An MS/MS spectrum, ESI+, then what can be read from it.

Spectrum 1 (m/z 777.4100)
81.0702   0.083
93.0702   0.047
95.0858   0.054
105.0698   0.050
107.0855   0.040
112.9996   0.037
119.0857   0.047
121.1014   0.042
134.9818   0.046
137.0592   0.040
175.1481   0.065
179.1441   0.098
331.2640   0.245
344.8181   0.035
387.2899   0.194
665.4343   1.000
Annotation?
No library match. Formula: undetermined. By mass alone: 95.0858 C7H11+, 81.0702 C6H9+. RT = 6.8 min

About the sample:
Organism: Cucumis melo (melon)
Acquired on: Q Exactive
Material: leaves
Time: 5 days
Treatment: co-inoculation Pseudomonas chlororaphis 1606 + Bacillus subtilis 3610
Project: bacterized leaves
